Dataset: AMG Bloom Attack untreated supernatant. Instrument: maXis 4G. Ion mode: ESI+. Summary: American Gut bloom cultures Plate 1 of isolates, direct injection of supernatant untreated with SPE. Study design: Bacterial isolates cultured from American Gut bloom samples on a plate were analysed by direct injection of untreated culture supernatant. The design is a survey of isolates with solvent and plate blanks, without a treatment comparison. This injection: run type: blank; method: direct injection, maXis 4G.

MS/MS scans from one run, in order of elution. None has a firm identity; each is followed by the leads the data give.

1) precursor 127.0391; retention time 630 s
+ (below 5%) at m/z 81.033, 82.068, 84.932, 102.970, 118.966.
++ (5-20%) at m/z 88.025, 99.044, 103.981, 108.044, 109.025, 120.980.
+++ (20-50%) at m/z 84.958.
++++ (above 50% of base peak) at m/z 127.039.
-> Best ion formula, uncertain: C6H7O3+.

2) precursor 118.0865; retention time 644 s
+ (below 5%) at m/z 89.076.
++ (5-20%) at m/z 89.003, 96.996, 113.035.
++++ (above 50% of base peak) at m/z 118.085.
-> Composition C5H12NO2+; not identified further.

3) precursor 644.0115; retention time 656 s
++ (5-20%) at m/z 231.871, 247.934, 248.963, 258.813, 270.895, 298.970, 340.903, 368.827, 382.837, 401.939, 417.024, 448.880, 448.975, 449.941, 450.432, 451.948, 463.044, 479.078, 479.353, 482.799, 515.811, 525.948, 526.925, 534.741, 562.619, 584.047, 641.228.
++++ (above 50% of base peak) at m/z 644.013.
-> Reads as inorganic or metal-containing ion.

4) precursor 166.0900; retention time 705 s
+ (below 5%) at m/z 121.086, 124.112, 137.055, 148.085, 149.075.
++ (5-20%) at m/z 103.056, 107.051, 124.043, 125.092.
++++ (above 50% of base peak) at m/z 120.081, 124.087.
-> No formula scored well. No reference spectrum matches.

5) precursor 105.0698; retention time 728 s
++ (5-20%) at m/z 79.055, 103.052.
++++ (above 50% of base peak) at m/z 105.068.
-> Composition C8H9+; not identified further. This scan alone may not settle the call.

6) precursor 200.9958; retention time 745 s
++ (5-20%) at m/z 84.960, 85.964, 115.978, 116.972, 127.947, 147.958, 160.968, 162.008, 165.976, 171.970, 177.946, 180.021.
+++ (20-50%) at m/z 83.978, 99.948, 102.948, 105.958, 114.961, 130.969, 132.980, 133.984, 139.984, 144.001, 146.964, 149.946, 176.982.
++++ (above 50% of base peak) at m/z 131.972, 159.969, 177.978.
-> Reads as inorganic or metal-containing ion.

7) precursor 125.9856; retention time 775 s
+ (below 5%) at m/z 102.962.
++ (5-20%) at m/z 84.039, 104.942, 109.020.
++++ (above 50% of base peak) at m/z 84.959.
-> Reads as inorganic or metal-containing ion.
